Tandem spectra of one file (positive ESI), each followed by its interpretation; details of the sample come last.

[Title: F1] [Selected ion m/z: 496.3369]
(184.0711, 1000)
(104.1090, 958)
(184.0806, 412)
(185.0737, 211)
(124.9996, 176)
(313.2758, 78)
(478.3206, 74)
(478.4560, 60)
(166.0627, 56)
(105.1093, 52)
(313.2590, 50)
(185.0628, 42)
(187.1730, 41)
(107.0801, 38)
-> Ion formula C24H51NO7P+; adduct and structure open. This scan alone may not settle the call. Retention 2.0 min. CE 20.

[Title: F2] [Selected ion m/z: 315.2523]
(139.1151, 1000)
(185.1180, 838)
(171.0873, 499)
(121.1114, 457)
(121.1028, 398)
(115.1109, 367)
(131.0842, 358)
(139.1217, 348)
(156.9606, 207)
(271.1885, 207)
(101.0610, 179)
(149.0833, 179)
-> Ion formula C18H35O4+; adduct and structure open. This scan alone may not settle the call. Some main peaks are unassigned, so the spectrum may be mixed. Retention 2.3 min. CE 20.

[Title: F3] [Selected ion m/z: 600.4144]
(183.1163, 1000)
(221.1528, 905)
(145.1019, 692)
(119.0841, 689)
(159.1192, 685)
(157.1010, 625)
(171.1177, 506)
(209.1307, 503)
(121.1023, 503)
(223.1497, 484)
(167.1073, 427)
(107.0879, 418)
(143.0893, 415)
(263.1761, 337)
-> Low-mass fragments fit 171.1177 C13H15+, 157.1010 C12H13+, 145.1019 C11H13+. Retention 2.5 min. CE 20.

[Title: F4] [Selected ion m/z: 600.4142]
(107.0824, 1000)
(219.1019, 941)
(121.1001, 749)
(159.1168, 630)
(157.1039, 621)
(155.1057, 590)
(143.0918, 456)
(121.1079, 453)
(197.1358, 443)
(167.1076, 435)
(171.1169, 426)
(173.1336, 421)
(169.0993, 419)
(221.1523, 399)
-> Low-mass fragments fit 173.1336 C13H17+, 171.1169 C13H15+, 167.1076 C10H15O2+, 159.1168 C12H15+, 143.0918 C5H11N4O+. Retention 2.5 min. CE 20.

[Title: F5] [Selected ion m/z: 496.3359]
(184.0752, 1000) "C12H10NO+"
(104.1068, 463) "C5H14NO+"
(496.3297, 310)
(104.1148, 234)
(185.0838, 126) "C12H11NO+•"
(124.9997, 89) "C2H6O4P+"
(479.3314, 44)
(184.0219, 42)
(478.2689, 25)
(124.9917, 25)
(105.1059, 22)
(161.1305, 22)
(219.0997, 22)
(109.0843, 21)
-> Ion formula C24H51NO7P+; adduct and structure open. This scan alone may not settle the call. Confidence 0.96. Retention 2.0 min. CE 20.

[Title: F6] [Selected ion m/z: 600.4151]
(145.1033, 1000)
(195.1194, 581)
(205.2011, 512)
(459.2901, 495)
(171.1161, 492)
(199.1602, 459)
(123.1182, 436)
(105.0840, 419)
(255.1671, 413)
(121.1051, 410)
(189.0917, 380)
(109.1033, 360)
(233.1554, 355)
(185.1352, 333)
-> No confident match or formula. Retention 2.5 min. CE 20.

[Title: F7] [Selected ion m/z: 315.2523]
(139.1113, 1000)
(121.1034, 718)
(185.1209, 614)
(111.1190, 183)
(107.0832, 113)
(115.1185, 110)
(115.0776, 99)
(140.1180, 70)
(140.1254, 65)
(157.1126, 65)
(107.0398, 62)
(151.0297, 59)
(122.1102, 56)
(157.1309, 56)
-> Ion formula C18H35O4+; adduct and structure open. This scan alone may not settle the call. Some main peaks are unassigned, so the spectrum may be mixed. Retention 2.3 min. CE 20.

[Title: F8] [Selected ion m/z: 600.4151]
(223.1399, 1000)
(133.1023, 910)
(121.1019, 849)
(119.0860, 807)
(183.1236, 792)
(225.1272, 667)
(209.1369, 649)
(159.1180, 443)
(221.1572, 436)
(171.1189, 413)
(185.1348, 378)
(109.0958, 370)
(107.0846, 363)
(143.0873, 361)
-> Low-mass fragments fit 133.1023 C10H13+, 119.0860 C9H11+. Retention 2.5 min. CE 20.

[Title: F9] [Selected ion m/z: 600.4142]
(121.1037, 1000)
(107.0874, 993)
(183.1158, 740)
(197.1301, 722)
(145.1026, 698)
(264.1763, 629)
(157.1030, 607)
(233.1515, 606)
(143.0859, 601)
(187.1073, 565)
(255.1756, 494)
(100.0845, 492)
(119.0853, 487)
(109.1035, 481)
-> Low-mass fragments fit 143.0859 C11H11+, 119.0853 C9H11+. Retention 2.5 min. CE 20.

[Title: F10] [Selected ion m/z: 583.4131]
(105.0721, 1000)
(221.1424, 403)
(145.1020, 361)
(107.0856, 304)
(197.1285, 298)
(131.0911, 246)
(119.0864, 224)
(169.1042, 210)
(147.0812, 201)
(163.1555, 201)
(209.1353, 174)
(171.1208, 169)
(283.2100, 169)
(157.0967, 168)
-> Ion formula C40H55O3+; adduct and structure open. Another ion of the same compound would help confirm this. Some main peaks are unassigned, so the spectrum may be mixed. Retention 2.5 min. CE 20.

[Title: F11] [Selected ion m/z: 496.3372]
(184.0755, 1000) "C12H10NO+"
(104.1084, 767)
(184.0641, 312)
(496.3358, 145) "precursor"
(124.9994, 128) "C2H6O4P+"
(104.0957, 114)
(158.0921, 101)
(166.0644, 86) "C12H8N+"
(185.0773, 76)
(478.3380, 61)
(126.1520, 34)
(313.2696, 27)
(313.2914, 24)
(479.3492, 22)
-> Ion formula C24H51NO7P+; adduct and structure open. Likely class: Glycerophospholipids. This scan alone may not settle the call. Confidence 0.98. Retention 1.9 min. CE 20.

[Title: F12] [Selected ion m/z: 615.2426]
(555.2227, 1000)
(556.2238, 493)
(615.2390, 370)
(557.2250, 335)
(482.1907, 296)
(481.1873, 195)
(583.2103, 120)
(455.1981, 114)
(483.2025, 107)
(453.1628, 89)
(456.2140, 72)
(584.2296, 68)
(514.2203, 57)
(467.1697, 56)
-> Precursor loses C2H4O2 to 555.2227, C5H8O4 to 483.2025. Retention 1.9 min. CE 20.

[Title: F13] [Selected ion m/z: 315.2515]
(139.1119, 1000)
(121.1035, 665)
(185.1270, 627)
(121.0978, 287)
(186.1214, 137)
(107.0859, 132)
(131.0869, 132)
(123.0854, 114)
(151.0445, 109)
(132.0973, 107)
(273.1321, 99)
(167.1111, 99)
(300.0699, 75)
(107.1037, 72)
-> Ion formula C18H35O4+; adduct and structure open. This scan alone may not settle the call. Some main peaks are unassigned, so the spectrum may be mixed. Retention 2.3 min. CE 20.

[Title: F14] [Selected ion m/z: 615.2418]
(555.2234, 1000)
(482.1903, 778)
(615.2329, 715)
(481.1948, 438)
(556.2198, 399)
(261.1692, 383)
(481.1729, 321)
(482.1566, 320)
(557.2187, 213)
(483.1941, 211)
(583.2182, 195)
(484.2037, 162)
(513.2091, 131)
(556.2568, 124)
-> Precursor loses CH4O to 583.2182, C2H4O2 to 555.2234. Retention 2.0 min. CE 20.

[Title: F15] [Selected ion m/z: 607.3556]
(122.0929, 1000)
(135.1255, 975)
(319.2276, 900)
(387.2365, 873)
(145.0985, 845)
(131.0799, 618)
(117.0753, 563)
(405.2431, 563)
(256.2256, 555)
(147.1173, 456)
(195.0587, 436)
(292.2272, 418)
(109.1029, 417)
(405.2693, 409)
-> Low-mass fragments fit 147.1173 C11H15+. Retention 2.0 min. CE 20.

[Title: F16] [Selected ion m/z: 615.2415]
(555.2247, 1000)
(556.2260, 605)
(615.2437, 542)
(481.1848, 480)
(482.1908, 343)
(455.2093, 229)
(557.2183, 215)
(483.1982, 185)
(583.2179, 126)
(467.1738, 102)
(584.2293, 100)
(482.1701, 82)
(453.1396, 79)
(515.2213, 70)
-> Precursor loses CH4O to 583.2179, C5H8O4 to 483.1982. Retention 1.9 min. CE 20.

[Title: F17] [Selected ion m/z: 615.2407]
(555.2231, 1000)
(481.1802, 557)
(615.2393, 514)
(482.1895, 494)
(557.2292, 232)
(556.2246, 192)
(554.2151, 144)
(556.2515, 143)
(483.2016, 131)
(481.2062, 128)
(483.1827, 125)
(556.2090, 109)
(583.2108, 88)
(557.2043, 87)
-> Precursor loses C2H4O2 to 555.2231, C5H8O4 to 483.2016. Retention 1.9 min. CE 20.

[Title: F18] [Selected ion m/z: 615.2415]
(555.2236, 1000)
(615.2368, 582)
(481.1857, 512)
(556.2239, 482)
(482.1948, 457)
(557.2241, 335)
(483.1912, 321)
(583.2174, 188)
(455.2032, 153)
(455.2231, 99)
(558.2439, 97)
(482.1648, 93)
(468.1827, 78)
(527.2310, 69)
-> Precursor loses CH4O to 583.2174, C2H4O2 to 555.2236. Retention 1.9 min. CE 20.

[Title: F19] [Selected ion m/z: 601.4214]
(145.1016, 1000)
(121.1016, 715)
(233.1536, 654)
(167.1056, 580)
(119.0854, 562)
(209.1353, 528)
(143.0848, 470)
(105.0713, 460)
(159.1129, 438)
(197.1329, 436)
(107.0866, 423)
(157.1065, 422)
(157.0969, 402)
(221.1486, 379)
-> Ion formula C40H57O4+; adduct and structure open. This scan alone may not settle the call. Retention 2.5 min. CE 20.

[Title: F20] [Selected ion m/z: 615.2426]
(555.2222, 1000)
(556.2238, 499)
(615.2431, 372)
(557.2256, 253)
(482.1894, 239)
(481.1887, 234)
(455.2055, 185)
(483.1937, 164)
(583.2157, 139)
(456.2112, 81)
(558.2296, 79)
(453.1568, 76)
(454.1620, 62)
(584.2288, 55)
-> Precursor loses CH4O to 583.2157, C2H4O2 to 555.2222. Retention 1.9 min. CE 20.

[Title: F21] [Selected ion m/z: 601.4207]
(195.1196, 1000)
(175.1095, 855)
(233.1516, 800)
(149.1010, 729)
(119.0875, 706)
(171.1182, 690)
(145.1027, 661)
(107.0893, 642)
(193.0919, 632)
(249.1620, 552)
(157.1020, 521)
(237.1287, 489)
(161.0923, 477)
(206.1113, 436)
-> Low-mass fragments fit 157.1020 C12H13+. Retention 2.4 min. CE 20.

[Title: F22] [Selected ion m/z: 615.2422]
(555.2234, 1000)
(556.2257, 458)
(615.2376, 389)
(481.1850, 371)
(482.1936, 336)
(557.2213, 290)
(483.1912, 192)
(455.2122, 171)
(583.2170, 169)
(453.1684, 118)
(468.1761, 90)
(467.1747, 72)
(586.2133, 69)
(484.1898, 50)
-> Precursor loses CH4O to 583.2170, C2H4O2 to 555.2234. Retention 1.9 min. CE 20.

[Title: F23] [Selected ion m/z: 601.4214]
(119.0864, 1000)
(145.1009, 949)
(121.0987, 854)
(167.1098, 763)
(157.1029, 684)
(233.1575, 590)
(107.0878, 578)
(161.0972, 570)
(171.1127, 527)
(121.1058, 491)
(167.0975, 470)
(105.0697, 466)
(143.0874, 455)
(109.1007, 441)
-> Ion formula C40H57O4+; adduct and structure open. This scan alone may not settle the call. Some main peaks are unassigned, so the spectrum may be mixed. Retention 2.5 min. CE 20.

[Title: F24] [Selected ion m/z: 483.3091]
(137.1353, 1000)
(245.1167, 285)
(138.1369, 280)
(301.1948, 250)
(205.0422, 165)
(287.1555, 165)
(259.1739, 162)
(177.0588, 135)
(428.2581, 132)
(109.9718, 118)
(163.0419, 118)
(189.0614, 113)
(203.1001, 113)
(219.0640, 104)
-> Unassigned. Retention 2.0 min. CE 20.

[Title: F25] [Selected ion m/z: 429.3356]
(167.0704, 1000) "C9H11O3+"
(163.0769, 113)
(151.0787, 110)
(193.0861, 104) "C11H13O3+"
(135.0797, 97) "C9H11O+"
(165.0853, 94)
(111.1136, 93)
(168.0701, 92)
(151.0865, 91)
(233.1606, 88)
(151.0706, 84)
(174.0595, 83)
(231.1473, 81)
(203.1003, 79)
-> Ion formula probably C28H45O3+. Confidence 0.80. Retention 2.3 min. CE 20.

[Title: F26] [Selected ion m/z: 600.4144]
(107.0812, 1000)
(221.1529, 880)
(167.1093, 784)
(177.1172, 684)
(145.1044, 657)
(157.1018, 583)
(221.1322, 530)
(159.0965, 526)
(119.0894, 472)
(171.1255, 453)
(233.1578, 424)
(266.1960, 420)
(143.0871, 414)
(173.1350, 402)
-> Low-mass fragments fit 157.1018 C12H13+, 107.0812 C3H11N2O2+. Retention 2.4 min. CE 20.

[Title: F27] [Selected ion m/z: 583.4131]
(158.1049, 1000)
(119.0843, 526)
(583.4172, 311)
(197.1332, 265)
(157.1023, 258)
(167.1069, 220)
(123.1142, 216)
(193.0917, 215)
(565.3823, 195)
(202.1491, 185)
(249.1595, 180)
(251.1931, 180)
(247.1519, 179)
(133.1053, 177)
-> Ion formula probably C40H55O3+. This scan alone may not settle the call. Some main peaks are unassigned, so the spectrum may be mixed. Retention 2.5 min. CE 20.

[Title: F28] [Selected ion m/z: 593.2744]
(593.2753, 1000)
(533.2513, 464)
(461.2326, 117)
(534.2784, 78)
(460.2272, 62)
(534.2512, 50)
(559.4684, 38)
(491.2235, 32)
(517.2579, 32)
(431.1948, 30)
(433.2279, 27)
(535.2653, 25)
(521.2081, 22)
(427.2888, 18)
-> Precursor loses C2H4O2 to 533.2513, C5H8O4 to 461.2326. Retention 2.2 min. CE 20.

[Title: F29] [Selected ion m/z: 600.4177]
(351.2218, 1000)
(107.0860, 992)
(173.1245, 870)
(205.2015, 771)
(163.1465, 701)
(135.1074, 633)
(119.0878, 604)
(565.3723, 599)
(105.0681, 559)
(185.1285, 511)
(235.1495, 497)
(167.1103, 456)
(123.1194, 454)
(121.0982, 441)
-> Low-mass fragments fit 107.0860 C8H11+. Retention 2.4 min. CE 20.

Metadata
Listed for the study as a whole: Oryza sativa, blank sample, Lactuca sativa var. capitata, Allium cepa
Mass spectrometer: Waters Xevo G2 Q-Tof
This injection: organism: Lindera praecox; tissue: leaf, stem
Dataset: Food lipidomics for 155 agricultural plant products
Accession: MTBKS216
